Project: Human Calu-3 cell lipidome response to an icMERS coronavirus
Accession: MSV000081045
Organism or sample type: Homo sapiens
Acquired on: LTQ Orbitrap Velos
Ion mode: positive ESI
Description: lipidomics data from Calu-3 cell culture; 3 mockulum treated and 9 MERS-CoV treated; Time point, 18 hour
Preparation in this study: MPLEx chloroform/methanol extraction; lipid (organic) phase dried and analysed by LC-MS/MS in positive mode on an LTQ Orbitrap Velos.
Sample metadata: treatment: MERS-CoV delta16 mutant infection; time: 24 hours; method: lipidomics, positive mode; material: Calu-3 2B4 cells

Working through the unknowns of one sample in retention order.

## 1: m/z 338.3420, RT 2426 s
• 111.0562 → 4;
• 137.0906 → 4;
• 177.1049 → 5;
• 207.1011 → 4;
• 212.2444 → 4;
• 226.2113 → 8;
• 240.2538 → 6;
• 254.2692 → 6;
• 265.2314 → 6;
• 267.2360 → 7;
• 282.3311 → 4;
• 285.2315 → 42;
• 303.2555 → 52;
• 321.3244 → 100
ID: The ion is C22H44NO+. This scan alone may not settle the call. Much of the strong signal is not assigned to this ion.

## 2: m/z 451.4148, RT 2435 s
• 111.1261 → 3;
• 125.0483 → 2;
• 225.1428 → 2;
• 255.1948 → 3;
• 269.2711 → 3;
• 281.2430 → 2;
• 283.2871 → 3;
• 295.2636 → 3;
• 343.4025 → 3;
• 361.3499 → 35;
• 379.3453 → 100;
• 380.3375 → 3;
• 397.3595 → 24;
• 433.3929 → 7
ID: The ion is C29H55O3+. This scan alone may not settle the call. Much of the strong signal is not assigned to this ion.

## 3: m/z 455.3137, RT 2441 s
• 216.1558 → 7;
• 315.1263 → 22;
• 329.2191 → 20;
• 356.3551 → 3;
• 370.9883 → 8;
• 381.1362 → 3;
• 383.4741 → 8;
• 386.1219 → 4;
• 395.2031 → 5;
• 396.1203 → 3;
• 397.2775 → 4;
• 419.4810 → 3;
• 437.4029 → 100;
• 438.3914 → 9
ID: Ion formula probably C27H44NaO4+. This scan alone may not settle the call.

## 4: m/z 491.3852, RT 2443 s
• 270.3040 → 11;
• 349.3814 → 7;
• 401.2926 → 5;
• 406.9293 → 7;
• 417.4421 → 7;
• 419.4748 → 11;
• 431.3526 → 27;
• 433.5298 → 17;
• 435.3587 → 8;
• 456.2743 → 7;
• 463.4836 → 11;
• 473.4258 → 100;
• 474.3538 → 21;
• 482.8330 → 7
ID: Ion formula probably C29H51N2O4+. This scan alone may not settle the call.

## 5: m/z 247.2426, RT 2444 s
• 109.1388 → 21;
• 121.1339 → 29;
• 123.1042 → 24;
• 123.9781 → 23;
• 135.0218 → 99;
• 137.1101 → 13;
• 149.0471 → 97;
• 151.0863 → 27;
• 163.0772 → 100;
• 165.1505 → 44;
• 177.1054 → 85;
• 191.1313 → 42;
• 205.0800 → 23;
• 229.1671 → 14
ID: The ion is C18H31+. This scan alone may not settle the call. Much of the strong signal is not assigned to this ion.

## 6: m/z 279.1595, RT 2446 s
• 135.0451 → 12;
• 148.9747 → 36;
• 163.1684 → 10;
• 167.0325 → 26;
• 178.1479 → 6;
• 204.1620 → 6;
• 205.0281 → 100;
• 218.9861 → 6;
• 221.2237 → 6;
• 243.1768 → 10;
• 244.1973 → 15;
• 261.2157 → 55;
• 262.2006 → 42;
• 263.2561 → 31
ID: The ion is C16H23O4+. This scan alone may not settle the call. Much of the strong signal is not assigned to this ion.

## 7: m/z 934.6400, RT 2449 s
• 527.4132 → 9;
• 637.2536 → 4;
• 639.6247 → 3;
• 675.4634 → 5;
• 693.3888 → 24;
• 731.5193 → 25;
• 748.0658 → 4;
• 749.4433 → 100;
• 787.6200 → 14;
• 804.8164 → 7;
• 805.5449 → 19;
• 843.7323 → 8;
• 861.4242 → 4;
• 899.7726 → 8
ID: Ion formula probably C56H88NO10+. This scan alone may not settle the call.

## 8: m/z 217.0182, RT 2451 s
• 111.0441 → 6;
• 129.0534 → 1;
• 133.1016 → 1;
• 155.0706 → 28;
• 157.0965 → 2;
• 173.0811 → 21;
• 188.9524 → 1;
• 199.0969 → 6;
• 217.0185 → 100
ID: By mass alone: 111.0441 C6H7O2+. Formula: undetermined. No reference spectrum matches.

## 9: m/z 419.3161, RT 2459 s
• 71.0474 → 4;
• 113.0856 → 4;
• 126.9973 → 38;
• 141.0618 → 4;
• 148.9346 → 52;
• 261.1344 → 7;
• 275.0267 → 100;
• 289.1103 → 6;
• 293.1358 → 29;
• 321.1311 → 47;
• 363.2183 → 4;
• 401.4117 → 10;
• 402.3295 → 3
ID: The ion is C26H43O4+. This scan alone may not settle the call. Much of the strong signal is not assigned to this ion.

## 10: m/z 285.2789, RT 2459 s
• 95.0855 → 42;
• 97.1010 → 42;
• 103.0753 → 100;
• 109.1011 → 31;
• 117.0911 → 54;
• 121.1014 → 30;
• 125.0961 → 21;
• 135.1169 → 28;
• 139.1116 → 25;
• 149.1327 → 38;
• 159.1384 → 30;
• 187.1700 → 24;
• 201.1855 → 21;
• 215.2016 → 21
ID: Ion C18H37O2+, likely [M+H]+ of C18H36O2; structure open. Class: Fatty Acyls.
Ranked candidates for C18H36O2 [M+H]+: Methyl heptadecanoate, CCCCCCCCCCCCCCCCC(=O)OC, p=0.07; stearic acid, CCCCCCCCCCCCCCCCCC(=O)O, p=0.03; other, p=0.90
Fragment ions: 215.2016 = C13H27O2+ (C5H10 lost); 201.1855 = C12H25O2+ (C6H12 lost); 187.1700 = C11H23O2+ (C7H14 lost); 159.1384 = C9H19O2+; 149.1327 = C11H17+; 139.1116 = C9H15O+; 135.1169 = C10H15+; 125.0961 = C8H13O+; 121.1014 = C9H13+; 117.0911 = C6H13O2+; 109.1011 = C8H13+; 103.0753 = C5H11O2+; 97.1010 = C7H13+; 95.0855 = C7H11+

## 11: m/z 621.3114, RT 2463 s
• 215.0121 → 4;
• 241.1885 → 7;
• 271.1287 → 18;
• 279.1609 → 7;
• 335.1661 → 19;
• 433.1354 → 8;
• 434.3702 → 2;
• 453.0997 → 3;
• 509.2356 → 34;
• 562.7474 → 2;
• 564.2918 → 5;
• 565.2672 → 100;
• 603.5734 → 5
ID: The ion is C33H51O7P2+. This scan alone may not settle the call.

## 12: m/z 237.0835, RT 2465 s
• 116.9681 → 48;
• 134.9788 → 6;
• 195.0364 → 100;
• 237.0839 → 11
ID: Reads as calcium adduct ion (CaC8H21O3S+).

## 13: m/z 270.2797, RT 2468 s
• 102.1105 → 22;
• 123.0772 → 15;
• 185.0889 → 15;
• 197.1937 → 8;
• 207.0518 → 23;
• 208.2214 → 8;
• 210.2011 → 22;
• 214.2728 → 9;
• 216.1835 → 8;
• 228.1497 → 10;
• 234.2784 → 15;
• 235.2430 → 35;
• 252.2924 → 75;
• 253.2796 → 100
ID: Ion formula probably C17H36NO+. This scan alone may not settle the call. Much of the strong signal is not assigned to this ion.

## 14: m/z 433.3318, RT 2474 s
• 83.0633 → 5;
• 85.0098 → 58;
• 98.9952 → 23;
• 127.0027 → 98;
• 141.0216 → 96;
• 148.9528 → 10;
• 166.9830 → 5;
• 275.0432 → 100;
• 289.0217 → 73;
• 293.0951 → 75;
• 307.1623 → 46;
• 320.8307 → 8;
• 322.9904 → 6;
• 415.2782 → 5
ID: Ion formula probably C27H45O4+. This scan alone may not settle the call. Much of the strong signal is not assigned to this ion.

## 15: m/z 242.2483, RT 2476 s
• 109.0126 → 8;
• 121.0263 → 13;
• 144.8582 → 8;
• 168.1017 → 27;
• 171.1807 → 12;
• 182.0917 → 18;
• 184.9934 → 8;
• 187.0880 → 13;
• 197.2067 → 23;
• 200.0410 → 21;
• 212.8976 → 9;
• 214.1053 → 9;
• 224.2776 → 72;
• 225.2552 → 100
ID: Ion formula probably C15H32NO+. This scan alone may not settle the call. Much of the strong signal is not assigned to this ion.

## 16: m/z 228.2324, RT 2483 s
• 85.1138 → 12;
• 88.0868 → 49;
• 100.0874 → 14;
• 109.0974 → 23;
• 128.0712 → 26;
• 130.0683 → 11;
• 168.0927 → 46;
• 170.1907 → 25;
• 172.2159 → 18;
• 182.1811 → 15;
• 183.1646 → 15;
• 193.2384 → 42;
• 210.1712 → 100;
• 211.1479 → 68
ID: Ion formula probably C14H30NO+. This scan alone may not settle the call.

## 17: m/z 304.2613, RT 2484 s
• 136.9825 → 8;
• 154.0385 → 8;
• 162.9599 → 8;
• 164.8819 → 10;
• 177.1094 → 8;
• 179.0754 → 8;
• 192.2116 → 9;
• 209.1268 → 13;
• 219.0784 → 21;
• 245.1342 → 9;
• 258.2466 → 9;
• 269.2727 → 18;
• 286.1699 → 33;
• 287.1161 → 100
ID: The ion is C18H35NNaO+. Another ion of the same compound would help confirm this.

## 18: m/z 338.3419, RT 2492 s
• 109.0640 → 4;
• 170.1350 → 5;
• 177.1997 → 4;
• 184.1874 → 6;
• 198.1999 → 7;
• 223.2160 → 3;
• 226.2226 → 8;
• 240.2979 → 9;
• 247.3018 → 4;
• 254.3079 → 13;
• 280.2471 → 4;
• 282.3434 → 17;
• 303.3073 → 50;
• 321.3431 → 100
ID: The ion is C22H44NO+. This scan alone may not settle the call.

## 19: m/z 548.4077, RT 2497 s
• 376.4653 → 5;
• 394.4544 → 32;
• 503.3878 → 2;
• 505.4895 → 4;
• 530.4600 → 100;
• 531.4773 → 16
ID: Ion formula probably C29H59NO6P+. This scan alone may not settle the call. Much of the strong signal is not assigned to this ion.

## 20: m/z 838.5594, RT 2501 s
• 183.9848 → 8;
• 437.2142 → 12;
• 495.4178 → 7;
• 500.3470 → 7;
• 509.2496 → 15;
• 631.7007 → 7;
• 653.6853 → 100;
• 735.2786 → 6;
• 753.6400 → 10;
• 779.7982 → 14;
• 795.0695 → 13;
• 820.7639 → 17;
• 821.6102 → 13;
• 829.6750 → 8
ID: Ion formula probably C46H81NO10P+. Much of the strong signal is not assigned to this ion.

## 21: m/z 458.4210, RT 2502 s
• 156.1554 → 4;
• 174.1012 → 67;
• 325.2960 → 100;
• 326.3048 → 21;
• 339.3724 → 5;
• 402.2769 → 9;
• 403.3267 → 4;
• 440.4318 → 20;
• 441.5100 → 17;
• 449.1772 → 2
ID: The ion is C27H56NO4+. This scan alone may not settle the call.

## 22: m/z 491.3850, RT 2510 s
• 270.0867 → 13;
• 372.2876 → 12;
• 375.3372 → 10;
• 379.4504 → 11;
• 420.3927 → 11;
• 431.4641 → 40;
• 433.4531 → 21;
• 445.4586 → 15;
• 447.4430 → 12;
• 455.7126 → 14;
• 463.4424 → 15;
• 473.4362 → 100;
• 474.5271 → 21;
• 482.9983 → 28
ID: Ion formula probably C29H51N2O4+. This scan alone may not settle the call. Much of the strong signal is not assigned to this ion.

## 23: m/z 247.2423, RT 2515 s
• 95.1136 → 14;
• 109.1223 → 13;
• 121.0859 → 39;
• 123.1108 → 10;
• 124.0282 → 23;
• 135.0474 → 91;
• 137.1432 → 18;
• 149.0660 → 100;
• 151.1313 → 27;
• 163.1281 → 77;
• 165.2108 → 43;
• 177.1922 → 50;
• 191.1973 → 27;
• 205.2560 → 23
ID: The ion is C18H31+. This scan alone may not settle the call. Much of the strong signal is not assigned to this ion.

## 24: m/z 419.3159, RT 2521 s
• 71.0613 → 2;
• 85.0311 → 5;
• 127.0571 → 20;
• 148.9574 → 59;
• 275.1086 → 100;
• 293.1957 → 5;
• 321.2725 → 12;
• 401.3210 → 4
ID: The ion is C26H43O4+. This scan alone may not settle the call. Much of the strong signal is not assigned to this ion.

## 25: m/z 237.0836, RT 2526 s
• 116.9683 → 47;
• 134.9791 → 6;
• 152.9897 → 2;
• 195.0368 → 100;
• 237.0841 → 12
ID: Reads as calcium adduct ion (CaC8H21O3S+).

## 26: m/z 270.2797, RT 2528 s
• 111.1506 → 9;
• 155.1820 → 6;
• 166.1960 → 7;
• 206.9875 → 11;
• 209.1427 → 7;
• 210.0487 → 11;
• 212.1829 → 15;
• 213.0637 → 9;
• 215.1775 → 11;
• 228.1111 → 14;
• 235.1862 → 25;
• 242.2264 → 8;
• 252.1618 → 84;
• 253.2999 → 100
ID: Ion formula probably C17H36NO+. This scan alone may not settle the call.

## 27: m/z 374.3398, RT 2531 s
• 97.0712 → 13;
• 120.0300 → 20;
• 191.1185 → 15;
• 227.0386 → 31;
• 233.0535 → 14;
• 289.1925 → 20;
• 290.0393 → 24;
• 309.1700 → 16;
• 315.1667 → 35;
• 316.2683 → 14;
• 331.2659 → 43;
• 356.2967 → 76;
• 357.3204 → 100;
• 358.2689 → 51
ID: The ion is C23H45NNaO+. Another ion of the same compound would help confirm this.

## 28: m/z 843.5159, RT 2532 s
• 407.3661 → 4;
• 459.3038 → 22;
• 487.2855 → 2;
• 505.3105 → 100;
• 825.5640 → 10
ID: Ion formula probably C46H77NaO10P+.
Fragment ions: 505.3105 = C29H46O5P+

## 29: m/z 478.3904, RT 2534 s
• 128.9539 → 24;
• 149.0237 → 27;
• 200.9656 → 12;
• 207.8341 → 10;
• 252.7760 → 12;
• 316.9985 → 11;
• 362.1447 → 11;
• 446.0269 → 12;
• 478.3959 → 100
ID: Ion formula probably C29H52NO4+. This scan alone may not settle the call.
